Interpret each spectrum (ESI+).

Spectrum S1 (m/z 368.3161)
72.0806 | 66.2 [C4H10N+]
86.0962 | 53.6 [C5H12N+]
95.0856 | 8.9 [C7H11+]
118.0861 | 100.0 [C5H12NO2+]
121.1007 | 5.5 [C9H13+]
132.1016 | 47.8 [C6H14NO2+]
368.3159 | 25.3 [C22H42NO3+ precursor]
Result: Tentatively the lipid FA 16:1 amide of leucine (C22H41NO3, [M+H]+). Retention time: 15.9 min.

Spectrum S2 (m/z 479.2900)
79.0541 | 16.5 [C6H7+]
81.0692 | 8.9 [C6H9+]
86.0964 | 7.8 [C5H12N+]
105.0702 | 13.1 [C8H9+]
107.0487 | 28.1 [C7H7O+]
109.1012 | 11.4 [C8H13+]
121.1011 | 16.8 [C9H13+]
122.0608 | 8.5 [C7H8NO+]
139.0863 | 11.5 [C7H11N2O+]
140.0706 | 19.5 [C7H10NO2+]
157.0996 | 8.4
165.0667 | 16.6 [C8H9N2O2+]
166.0496 | 12.4 [C8H8NO3+]
173.1319 | 9.2 [C13H17+]
183.0767 | 15.1 [C8H11N2O3+]
477.2742 | 48.9
477.3654 | 17.1
479.2898 | 100.0 [C29H39N2O4+ precursor]
Result: C29H39N2O4+; most likely C29H38N2O4 as [M+H]+. No structure assigned. Retention time: 16.0 min.
Possible structures for C29H38N2O4 [M+H]+ (probability): Ikarugamycin, CCC1C(C)CC2C1C=CC1C3CC=CC(=O)NCCCC4NC(=O)C(=C(O)C=CC3CC12)C4=O, p=0.46 | pactamide C, CCC1CC2CC3C=CC=CC(=O)NCCCC4NC(=O)C(=C4O)C(=O)C=CC=CCC3C2C1C, p=0.09 | not listed, p=0.45

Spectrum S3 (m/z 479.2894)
70.0646 | 7.3 [C4H8N+]
79.0543 | 14.2 [C6H7+]
86.0962 | 17.1 [C5H12N+]
105.0701 | 10.2 [C8H9+]
107.0493 | 21.6 [C7H7O+]
109.1009 | 9.5 [C8H13+]
116.0705 | 16.0 [C5H10NO2+]
121.1005 | 15.4 [C9H13+]
133.0650 | 6.7 [C9H9O+]
139.0864 | 9.7 [C7H11N2O+]
140.0709 | 12.5 [C7H10NO2+]
165.0664 | 10.6 [C8H9N2O2+]
166.0501 | 10.6 [C8H8NO3+]
173.1325 | 6.8 [C13H17+]
183.0766 | 18.3 [C8H11N2O3+]
477.2743 | 40.9
477.3671 | 10.3
479.2878 | 100.0 [C29H39N2O4+ precursor]
Result: C29H39N2O4+; most likely C29H38N2O4 as [M+H]+. No structure assigned. A better scan would help confirm this. Retention time: 16.0 min.
Possible structures for C29H38N2O4 [M+H]+ (probability): Ikarugamycin, CCC1C(C)CC2C1C=CC1C3CC=CC(=O)NCCCC4NC(=O)C(=C(O)C=CC3CC12)C4=O, p=0.42 | pactamide C, CCC1CC2CC3C=CC=CC(=O)NCCCC4NC(=O)C(=C4O)C(=O)C=CC=CCC3C2C1C, p=0.08 | not listed, p=0.50

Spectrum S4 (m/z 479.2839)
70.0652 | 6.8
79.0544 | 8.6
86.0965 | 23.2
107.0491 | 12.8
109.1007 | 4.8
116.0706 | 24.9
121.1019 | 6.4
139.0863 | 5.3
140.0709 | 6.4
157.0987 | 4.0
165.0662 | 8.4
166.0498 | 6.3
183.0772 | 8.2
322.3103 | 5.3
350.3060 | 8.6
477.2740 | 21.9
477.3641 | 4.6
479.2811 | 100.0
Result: Fragments with one fitting formula: 140.0709 C7H10NO2+, 139.0863 C7H11N2O+, 116.0706 C5H10NO2+, 109.1007 C8H13+, 107.0491 C7H7O+, 86.0965 C5H12N+, 79.0544 C6H7+, 70.0652 C4H8N+. Possible markers: 86.0965 (leucine or isoleucine immonium), 70.0652 (proline immonium). Retention time: 16.1 min.

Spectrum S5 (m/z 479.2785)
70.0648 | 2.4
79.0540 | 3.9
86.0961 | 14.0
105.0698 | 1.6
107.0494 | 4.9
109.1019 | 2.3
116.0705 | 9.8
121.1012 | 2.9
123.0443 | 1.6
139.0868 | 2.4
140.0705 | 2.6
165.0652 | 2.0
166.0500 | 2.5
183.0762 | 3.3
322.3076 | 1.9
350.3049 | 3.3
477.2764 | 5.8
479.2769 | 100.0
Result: Fragments with one fitting formula: 140.0705 C7H10NO2+, 139.0868 C7H11N2O+, 123.0443 C7H7O2+, 121.1012 C9H13+, 116.0705 C5H10NO2+, 107.0494 C7H7O+, 105.0698 C8H9+, 86.0961 C5H12N+, 79.0540 C6H7+, 70.0648 C4H8N+. Possible markers: 86.0961 (leucine or isoleucine immonium), 70.0648 (proline immonium). Retention time: 16.1 min.

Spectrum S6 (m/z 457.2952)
81.0699 | 7.4 [C6H9+]
93.0703 | 9.5 [C7H9+]
95.0859 | 4.7 [C7H11+]
109.1023 | 4.9
119.0862 | 4.7 [C9H11+]
121.1011 | 10.4 [C9H13+]
133.1008 | 7.8 [C10H13+]
147.1160 | 5.8 [C11H15+]
151.0747 | 4.6 [C9H11O2+]
164.0159 | 11.3
169.0853 | 4.8 [C9H13O3+]
197.0806 | 100.0 [C10H13O4+]
198.0850 | 6.5
231.1030 | 5.5
237.1123 | 7.7 [C13H17O4+]
263.1281 | 7.7 [C15H19O4+]
439.2799 | 4.8
457.2956 | 12.8 [C28H41O5+ precursor]
Result: Tentative composition C28H41O5+. Another ion of the same compound would help confirm this. Retention time: 16.2 min.

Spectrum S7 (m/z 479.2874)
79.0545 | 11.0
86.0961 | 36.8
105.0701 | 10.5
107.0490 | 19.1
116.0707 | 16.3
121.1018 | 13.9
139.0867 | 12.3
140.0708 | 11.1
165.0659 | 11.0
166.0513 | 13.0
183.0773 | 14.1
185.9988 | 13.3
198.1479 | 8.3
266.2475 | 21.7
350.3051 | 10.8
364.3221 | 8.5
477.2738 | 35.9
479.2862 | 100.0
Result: Fragments with one fitting formula: 140.0708 C7H10NO2+, 139.0867 C7H11N2O+, 121.1018 C9H13+, 116.0707 C5H10NO2+, 107.0490 C7H7O+, 105.0701 C8H9+, 86.0961 C5H12N+, 79.0545 C6H7+. Possible markers: 86.0961 (leucine or isoleucine immonium). Retention time: 16.3 min.

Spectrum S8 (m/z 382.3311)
81.0699 | 5.2 [C6H9+]
86.0965 | 91.7 [C5H12N+]
87.1001 | 5.0
95.0851 | 4.8 [C7H11+]
121.1012 | 4.8 [C9H13+]
132.1018 | 100.0 [C6H14NO2+]
133.1047 | 5.8
382.3315 | 14.8 [C23H44NO3+ precursor]
Result: C23H44NO3+; most likely C23H43NO3 as [M+H]+. No structure assigned. Retention time: 16.3 min.

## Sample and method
Organism: Pseudoalteromonas
Mass spectrometer: impact II
Preparation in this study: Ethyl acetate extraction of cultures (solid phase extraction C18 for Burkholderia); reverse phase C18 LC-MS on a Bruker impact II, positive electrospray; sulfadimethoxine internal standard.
Extract: fresh (wet) material
Material: bacterial culture from coral isolate
Repository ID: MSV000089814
